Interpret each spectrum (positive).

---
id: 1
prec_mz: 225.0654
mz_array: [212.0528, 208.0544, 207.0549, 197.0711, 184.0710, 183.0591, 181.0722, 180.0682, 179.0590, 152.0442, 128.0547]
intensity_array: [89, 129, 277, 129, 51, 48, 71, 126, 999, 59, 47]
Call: Tentatively phenazine-1-carboxylic acid, O=C(O)c1cccc2nc3ccccc3nc12 (C13H8N2O2, [M+H]+). This scan alone may not settle the call. Observed at 195 s.
Possible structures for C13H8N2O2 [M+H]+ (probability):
- phenazine-1-carboxylic acid, O=C(O)c1cccc2nc3ccccc3nc12 0.51
- none of these 0.49
Fragment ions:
- 207.0549 C13H7N2O+ (loss of H2O)
- 197.0711 C12H9N2O+ (loss of CO)
- 179.0590 C12H7N2+ (loss of CH2O2)

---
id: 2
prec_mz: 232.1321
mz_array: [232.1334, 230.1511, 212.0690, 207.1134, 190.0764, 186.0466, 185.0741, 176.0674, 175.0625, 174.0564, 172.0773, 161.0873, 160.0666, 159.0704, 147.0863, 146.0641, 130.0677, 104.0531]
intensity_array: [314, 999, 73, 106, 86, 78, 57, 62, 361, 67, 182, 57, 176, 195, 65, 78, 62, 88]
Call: Best ion formula, uncertain: C14H18NO2+. This scan alone may not settle the call. Some main peaks are unassigned, so the spectrum may be mixed. Observed at 210 s.

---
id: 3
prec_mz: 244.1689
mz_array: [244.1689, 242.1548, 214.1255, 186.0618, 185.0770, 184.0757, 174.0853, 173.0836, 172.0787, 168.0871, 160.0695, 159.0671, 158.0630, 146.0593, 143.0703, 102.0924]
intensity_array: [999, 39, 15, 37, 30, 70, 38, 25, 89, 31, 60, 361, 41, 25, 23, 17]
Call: Ion formula C16H22NO+; adduct and structure open. This scan alone may not settle the call. Observed at 212 s.

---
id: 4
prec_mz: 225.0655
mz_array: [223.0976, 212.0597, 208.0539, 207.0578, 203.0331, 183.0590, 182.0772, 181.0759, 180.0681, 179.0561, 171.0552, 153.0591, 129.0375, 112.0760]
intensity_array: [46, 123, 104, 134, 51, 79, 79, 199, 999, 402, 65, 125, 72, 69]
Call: Likely phenazine-1-carboxylic acid, O=C(O)c1cccc2nc3ccccc3nc12 (C13H8N2O2, [M+H]+). This scan alone may not settle the call. Observed at 212 s.
Possible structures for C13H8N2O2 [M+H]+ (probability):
- phenazine-1-carboxylic acid, O=C(O)c1cccc2nc3ccccc3nc12 0.78
- none of these 0.22
Fragment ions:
- 181.0759 C12H9N2+ (loss of CO2)
- 171.0552 C10H7N2O+ (loss of C3H2O)

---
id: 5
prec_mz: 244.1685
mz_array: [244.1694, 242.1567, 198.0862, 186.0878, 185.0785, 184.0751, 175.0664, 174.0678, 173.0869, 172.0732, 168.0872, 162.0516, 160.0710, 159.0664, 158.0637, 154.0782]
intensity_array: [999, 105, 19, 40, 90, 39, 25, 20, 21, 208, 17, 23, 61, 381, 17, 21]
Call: [M+H]+ of C16H21NO: HHQ, CCCCCCCc1cc(=O)c2ccccc2[nH]1. Observed at 214 s.

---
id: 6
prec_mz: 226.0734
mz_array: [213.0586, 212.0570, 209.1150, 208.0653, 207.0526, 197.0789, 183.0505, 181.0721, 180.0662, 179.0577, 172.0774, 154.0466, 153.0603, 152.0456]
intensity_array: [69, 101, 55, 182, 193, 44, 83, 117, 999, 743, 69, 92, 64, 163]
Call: Probably not a sample metabolite as such: calcium adduct ion, CaC6H18O6+. This scan alone may not settle the call. Observed at 214 s.

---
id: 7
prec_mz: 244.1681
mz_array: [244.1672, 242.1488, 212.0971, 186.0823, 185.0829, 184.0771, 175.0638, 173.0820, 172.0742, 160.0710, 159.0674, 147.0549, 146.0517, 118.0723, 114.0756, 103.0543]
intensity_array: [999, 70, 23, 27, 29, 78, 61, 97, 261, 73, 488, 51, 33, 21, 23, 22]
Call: Likely HHQ, CCCCCCCc1cc(=O)c2ccccc2[nH]1 (C16H21NO, [M+H]+). Likely class: Quinolines and derivatives. Observed at 216 s.
Possible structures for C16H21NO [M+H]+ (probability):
- HHQ, CCCCCCCc1cc(=O)c2ccccc2[nH]1 0.85
- none of these 0.15
Fragment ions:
- 244.1672 C16H22NO+ precursor
- 172.0742 C11H10NO+ (*CCc1cc(=O)c2ccccc2[nH]1)
- 103.0543 C8H7+

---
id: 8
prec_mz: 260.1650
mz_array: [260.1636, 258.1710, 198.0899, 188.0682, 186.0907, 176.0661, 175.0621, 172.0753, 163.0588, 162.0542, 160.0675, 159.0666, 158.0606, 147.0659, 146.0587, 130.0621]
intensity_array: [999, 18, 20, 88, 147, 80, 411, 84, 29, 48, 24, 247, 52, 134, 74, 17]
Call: Probably not a sample metabolite as such: calcium adduct ion, CaC15H26N+. Observed at 220 s.

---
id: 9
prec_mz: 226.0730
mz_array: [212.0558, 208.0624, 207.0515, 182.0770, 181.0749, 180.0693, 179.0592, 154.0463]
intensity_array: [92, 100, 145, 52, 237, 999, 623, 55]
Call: Probably not a sample metabolite as such: calcium adduct ion, CaC6H18O6+. This scan alone may not settle the call. Observed at 222 s.

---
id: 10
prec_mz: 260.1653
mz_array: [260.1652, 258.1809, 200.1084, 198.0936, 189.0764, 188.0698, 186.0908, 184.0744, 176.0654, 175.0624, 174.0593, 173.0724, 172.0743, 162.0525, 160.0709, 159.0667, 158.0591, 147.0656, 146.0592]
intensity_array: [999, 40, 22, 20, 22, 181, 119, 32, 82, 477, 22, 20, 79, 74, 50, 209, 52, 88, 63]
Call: Probably not a sample metabolite as such: calcium adduct ion, CaC15H26N+. Observed at 224 s.

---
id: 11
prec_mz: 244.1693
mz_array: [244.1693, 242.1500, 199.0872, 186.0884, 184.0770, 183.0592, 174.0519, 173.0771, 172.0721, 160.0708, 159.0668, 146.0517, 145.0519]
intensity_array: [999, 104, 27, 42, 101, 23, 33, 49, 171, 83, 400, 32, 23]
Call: Best ion formula, uncertain: C16H22NO+. This scan alone may not settle the call. Observed at 224 s.

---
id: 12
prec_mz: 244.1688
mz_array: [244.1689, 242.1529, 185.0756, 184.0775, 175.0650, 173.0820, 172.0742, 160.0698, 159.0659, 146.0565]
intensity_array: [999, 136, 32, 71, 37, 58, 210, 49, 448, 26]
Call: [M+H]+ of C16H21NO: HHQ, CCCCCCCc1cc(=O)c2ccccc2[nH]1. Observed at 226 s.

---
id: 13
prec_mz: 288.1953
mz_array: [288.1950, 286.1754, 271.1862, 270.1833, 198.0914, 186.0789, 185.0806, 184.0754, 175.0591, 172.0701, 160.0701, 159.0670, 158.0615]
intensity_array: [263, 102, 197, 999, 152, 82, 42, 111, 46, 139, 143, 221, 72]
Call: Best ion formula, uncertain: C18H26NO2+. This scan alone may not settle the call. Observed at 226 s.
Fragment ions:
- 288.1950 C18H26NO2+ precursor
- 270.1833 C18H24NO+ (loss of H2O)
- 158.0615 C10H8NO+

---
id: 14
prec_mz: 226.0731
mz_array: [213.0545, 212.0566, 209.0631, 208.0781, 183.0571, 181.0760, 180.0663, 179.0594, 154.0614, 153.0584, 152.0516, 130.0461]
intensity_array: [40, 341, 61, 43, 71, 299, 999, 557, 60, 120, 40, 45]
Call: Probably not a sample metabolite as such: calcium adduct ion, CaC6H18O6+. This scan alone may not settle the call. Observed at 226 s.

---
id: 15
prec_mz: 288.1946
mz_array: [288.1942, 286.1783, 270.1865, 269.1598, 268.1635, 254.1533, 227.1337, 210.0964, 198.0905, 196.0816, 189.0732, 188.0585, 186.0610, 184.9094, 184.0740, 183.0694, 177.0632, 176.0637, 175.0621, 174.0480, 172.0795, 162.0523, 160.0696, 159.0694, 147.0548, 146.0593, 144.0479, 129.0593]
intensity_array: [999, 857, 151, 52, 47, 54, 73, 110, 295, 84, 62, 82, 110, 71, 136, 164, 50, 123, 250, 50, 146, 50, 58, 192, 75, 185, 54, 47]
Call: Best ion formula, uncertain: C18H26NO2+. Observed at 231 s.

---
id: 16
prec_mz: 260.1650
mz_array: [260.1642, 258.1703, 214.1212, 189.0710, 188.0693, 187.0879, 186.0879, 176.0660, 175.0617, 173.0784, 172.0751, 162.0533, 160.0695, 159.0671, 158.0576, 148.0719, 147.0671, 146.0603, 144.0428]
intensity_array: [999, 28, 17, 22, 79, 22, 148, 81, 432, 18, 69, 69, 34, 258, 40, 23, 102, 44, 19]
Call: Probably not a sample metabolite as such: calcium adduct ion, CaC15H26N+. Observed at 234 s.

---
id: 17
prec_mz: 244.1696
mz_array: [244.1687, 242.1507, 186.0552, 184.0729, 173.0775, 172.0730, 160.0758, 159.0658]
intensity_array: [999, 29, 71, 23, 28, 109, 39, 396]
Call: Best ion formula, uncertain: C16H22NO+. This scan alone may not settle the call. Observed at 235 s.

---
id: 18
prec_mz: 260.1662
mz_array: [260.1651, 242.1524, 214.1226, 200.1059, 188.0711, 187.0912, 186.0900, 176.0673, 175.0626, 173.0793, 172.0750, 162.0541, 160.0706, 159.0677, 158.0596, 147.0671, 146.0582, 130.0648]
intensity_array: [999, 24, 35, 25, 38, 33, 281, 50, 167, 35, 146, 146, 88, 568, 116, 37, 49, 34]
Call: Probably not a sample metabolite as such: calcium adduct ion, CaC15H26N+. Observed at 237 s.

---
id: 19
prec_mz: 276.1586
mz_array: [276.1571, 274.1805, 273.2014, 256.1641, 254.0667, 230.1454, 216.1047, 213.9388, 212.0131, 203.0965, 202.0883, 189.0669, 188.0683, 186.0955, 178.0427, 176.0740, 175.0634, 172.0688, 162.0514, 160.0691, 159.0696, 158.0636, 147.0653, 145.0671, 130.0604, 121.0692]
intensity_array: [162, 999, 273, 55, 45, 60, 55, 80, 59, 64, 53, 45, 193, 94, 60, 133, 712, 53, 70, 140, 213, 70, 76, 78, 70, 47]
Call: Ion formula C16H22NO3+; adduct and structure open. Some main peaks are unassigned, so the spectrum may be mixed. Observed at 241 s.

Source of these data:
Sample origin: Pseudomonas aeruginosa
MS platform: microTOF LC
Preparation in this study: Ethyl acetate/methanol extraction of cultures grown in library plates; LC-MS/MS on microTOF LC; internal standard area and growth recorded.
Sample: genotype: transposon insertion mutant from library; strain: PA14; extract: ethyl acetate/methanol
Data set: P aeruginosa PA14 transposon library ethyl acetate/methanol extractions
Tags: proteomics
MassIVE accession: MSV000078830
